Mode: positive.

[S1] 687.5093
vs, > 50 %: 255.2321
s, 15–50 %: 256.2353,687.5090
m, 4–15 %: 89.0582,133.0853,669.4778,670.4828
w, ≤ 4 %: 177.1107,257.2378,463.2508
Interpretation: Ion formula probably C35H73O12+. What was isolated is the M+2 isotope of that ion. Confidence 0.60. RT = 6.8 min

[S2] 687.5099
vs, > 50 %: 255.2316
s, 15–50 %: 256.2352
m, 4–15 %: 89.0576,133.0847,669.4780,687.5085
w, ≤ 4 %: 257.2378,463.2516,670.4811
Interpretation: Ion formula probably C35H73O12+. What was isolated is the M+2 isotope of that ion. Confidence 0.72. RT = 6.9 min

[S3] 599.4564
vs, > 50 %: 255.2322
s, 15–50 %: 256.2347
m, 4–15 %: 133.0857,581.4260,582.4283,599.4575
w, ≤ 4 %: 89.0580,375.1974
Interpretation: Ion formula probably C40H59N2O2+. The call may need more than this one scan. Confidence 0.70. RT = 6.9 min.
Structure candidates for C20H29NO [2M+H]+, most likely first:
30% 2-Undecyl-4(1H)-quinolinone, CCCCCCCCCCCc1cc(=O)c2ccccc2[nH]1
70% not listed

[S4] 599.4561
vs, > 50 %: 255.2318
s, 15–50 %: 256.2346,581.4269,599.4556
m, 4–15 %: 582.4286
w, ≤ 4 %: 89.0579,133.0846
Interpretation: Ion formula probably C31H65O10+. What was isolated is the M+2 isotope of that ion. Confidence 0.63. RT = 6.9 min

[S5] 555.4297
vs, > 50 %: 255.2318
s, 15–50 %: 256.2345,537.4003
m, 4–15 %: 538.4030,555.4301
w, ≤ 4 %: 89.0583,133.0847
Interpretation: Ion formula probably C29H61O9+. What was isolated is the M+2 isotope of that ion. Confidence 0.56. RT = 6.9 min

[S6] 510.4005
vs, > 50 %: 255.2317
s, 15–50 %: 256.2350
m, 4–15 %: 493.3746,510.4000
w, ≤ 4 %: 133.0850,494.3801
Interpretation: Precursor loses NH3 to 493.3746. Peaks explained: 493.3746 C26H53O8+, 255.2317 C16H31O2+. Tentatively CCCCCCCCCCCCCC(=O)OCCOCCOCCOCCOCCOCCO or a related isomer (C26H52O8, [M+NH4]+). Likely class: Fatty Acyls. Confidence 0.60. RT = 6.9 min.
Structure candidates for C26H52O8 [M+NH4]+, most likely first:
60% CCCCCCCCCCCCCC(=O)OCCOCCOCCOCCOCCOCCO
40% not listed

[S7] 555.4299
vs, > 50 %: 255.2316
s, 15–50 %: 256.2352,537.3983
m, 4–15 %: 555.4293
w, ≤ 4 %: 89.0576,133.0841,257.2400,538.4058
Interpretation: Ion formula probably C29H61O9+. What was isolated is the M+2 isotope of that ion. Confidence 0.74. RT = 6.9 min

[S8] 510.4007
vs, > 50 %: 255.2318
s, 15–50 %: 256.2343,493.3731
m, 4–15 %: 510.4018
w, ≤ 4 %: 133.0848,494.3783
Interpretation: Precursor loses NH3 to 493.3731. Fragments: 493.3731 C26H53O8+, 255.2318 C16H31O2+. Tentatively CCCCCCCCCCCCCC(=O)OCCOCCOCCOCCOCCOCCO or a related isomer (C26H52O8, [M+NH4]+). Likely class: Fatty Acyls. Confidence 0.60. RT = 6.9 min.
Structure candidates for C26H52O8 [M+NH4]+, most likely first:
60% CCCCCCCCCCCCCC(=O)OCCOCCOCCOCCOCCOCCO
40% not listed

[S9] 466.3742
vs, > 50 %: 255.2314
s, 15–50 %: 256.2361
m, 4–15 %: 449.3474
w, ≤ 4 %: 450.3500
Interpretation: Precursor loses NH3 to 449.3474. Tentatively CCCCCCCCCCCCCC(=O)OCCOCCOCCOCCOCCO or a related isomer (C24H48O7, [M+NH4]+). Likely class: Fatty Acyls. Confidence 0.67. RT = 6.9 min.
Structure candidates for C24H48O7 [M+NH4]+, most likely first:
67% CCCCCCCCCCCCCC(=O)OCCOCCOCCOCCOCCO
33% not listed

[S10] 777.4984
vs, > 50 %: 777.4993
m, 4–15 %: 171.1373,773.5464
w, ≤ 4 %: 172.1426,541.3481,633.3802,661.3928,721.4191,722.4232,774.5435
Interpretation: Ion formula probably C38H74NaO14+. Confidence 0.72. RT = 7.0 min.
Structure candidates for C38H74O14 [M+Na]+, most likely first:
30% CCCCCCCC(=O)OCCOCCOCCOCCOCCOCCOCCOCCOCCOCCOCCOC(=O)CCCCCCC
13% CCCCC(CC)C(=O)OCCOCCOCCOCCOCCOCCOCCOCCOCCOCCOCCOC(=O)C(CC)CCCC
5% CCCCCCCC(=O)OCCOCCOCCOCCOCCOCCOCCOCCOCCOCCOCCOC(=O)C(CC)CCCC
52% not listed

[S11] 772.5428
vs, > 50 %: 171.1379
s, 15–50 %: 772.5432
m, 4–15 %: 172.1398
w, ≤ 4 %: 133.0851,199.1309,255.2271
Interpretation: Likely CCCCCCCC(=O)OCCOCCOCCOCCOCCOCCOCCOCCOCCOCCOCCOC(=O)CCCCCCC (C38H74O14, [M+NH4]+). Likely class: Glycerolipids. Confidence 0.72. RT = 7.0 min.
Structure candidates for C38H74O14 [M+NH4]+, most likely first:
72% CCCCCCCC(=O)OCCOCCOCCOCCOCCOCCOCCOCCOCCOCCOCCOC(=O)CCCCCCC
6% CCCCCCCC(=O)OCCOCCOCCOCCOCCOCCOCCOCCOCCOCCOCCOC(=O)C(CC)CCCC
4% CCCCC(CC)C(=O)OCCOCCOCCOCCOCCOCCOCCOCCOCCOCCOCCOC(=O)C(CC)CCCC
18% not listed

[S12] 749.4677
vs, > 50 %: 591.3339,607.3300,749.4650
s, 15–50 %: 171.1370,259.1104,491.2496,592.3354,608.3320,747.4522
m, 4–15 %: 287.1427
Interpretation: Ion formula probably C36H70NaO14+. Confidence 0.58. RT = 7.0 min

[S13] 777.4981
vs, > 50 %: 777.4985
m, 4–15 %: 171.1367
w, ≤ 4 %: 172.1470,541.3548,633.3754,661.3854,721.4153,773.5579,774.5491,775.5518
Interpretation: Ion formula probably C38H74NaO14+. This scan alone may not settle the call. RT = 7.0 min

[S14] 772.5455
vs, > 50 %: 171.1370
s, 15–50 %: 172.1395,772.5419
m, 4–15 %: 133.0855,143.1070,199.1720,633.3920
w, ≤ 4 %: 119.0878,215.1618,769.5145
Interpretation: Tentatively CCCCCCCC(=O)OCCOCCOCCOCCOCCOCCOCCOCCOCCOCCOCCOC(=O)CCCCCCC (C38H74O14, [M+NH4]+). Likely class: Glycerolipids. Confidence 0.68. RT = 7.0 min.
Structure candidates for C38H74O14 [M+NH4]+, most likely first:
68% CCCCCCCC(=O)OCCOCCOCCOCCOCCOCCOCCOCCOCCOCCOCCOC(=O)CCCCCCC
6% CCCCCCCC(=O)OCCOCCOCCOCCOCCOCCOCCOCCOCCOCCOCCOC(=O)C(CC)CCCC
4% CCCCC(CC)C(=O)OCCOCCOCCOCCOCCOCCOCCOCCOCCOCCOCCOC(=O)C(CC)CCCC
22% not listed

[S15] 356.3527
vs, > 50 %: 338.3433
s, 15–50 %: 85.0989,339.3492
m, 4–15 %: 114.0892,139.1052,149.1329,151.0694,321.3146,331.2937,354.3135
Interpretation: Fragment formulas: 321.3146 C22H41O+, 149.1329 C11H17+. The ion is C22H46NO2+. RT = 7.1 min

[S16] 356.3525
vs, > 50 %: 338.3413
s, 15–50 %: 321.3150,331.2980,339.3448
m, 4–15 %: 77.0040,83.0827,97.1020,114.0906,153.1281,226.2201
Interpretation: Precursor loses H2O to 338.3413, H2O + NH3 to 321.3150. C22H46NO2+; most likely C22H45NO2 as [M+H]+. No structure assigned. Confidence 0.82. RT = 7.1 min

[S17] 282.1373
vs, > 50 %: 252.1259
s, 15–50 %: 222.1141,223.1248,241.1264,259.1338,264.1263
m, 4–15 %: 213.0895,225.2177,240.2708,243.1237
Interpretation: Precursor loses H2O to 264.1263, CH2O to 252.1259. RT = 7.1 min

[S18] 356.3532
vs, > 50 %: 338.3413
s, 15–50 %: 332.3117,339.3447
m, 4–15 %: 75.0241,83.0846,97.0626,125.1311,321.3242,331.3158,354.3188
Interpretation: Precursor loses H2O to 338.3413. Assigned ions: 338.3413 C22H44NO+, 83.0846 C6H11+. Ion formula probably C22H46NO2+. RT = 7.1 min

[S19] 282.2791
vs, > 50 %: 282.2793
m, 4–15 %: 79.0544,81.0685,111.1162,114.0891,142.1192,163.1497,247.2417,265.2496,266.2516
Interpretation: Precursor loses H2O + NH3 to 247.2417. Assigned ions: 247.2417 C18H31+, 79.0544 C6H7+. C18H36NO+; most likely C18H35NO as [M+H]+. No structure assigned. RT = 7.2 min

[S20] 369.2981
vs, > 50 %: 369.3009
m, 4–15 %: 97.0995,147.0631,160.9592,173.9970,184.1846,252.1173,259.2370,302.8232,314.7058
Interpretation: Ion formula probably C22H41O4+. This scan alone may not settle the call. RT = 7.2 min

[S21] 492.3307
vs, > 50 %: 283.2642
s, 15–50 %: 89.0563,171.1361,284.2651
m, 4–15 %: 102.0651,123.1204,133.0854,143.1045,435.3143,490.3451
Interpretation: Ion formula probably C28H46NO6+. This scan alone may not settle the call. Confidence 0.76. RT = 7.3 min

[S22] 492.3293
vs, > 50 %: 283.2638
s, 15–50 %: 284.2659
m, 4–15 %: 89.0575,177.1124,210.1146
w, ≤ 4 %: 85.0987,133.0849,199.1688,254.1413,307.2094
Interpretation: Ion formula probably C28H46NO6+. This scan alone may not settle the call. Confidence 0.77. RT = 7.3 min

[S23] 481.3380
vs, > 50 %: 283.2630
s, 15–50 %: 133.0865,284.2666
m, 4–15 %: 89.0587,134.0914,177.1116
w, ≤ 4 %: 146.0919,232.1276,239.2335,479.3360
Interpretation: Fragments with one fitting formula: 133.0865 C6H13O3+, 89.0587 C4H9O2+. Possible markers: 133.0865 (polyethylene glycol unit). RT = 7.3 min

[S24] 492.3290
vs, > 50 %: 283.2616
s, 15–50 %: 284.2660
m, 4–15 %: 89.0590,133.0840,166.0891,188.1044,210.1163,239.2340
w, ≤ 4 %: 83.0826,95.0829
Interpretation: Ion formula probably C28H46NO6+. This scan alone may not settle the call. Confidence 0.79. RT = 7.3 min

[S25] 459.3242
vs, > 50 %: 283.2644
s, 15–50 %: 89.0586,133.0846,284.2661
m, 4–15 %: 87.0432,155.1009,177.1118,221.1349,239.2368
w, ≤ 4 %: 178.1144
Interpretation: Fragments with one fitting formula: 89.0586 C4H9O2+, 87.0432 C4H7O2+. Possible markers: 89.0586 (polyethylene glycol unit). RT = 7.3 min

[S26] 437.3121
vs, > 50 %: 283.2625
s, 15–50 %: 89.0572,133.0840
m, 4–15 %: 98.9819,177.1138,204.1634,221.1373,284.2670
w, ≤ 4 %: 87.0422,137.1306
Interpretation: Ion formula probably C22H45O8+. This scan alone may not settle the call. Confidence 0.67. RT = 7.4 min

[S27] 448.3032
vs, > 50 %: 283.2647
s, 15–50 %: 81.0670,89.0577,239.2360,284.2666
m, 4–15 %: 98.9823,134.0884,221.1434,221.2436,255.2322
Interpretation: The ion is C26H42NO5+. This scan alone may not settle the call. RT = 7.4 min

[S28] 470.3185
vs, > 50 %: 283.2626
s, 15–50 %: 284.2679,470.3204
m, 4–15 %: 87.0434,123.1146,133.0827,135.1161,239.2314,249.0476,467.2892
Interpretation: Fragments with one fitting formula: 135.1161 C10H15+, 87.0434 C4H7O2+. RT = 7.4 min

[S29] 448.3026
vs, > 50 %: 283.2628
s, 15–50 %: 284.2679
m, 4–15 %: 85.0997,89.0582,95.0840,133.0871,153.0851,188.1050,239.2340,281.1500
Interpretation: Ion formula probably C26H42NO5+. This scan alone may not settle the call. Confidence 0.87. RT = 7.4 min

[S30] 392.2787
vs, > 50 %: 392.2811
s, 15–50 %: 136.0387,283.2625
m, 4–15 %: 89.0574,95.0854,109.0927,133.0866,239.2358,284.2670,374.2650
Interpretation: C23H38NO4+; most likely C23H37NO4 as [M+H]+. No structure assigned. Confidence 0.83. RT = 7.4 min.
Structure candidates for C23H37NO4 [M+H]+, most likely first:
8% CCCCCCCCCCCCCCCC(=O)OCc1cccc([N+](=O)[O-])c1 (in silico)
5% 4-(hexadecanoylamino)-2-hydroxybenzoic acid, CCCCCCCCCCCCCCCC(=O)Nc1ccc(C(=O)O)c(O)c1
3% (4-nitrophenyl)methyl hexadecanoate, CCCCCCCCCCCCCCCC(=O)OCc1ccc([N+](=O)[O-])cc1
84% not listed

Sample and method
Organism: Homo sapiens
Acquired on: maXis impact HD
Sample: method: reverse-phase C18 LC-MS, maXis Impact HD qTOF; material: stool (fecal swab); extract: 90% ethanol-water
Study: American Gut Phase 1 - Metabolomics
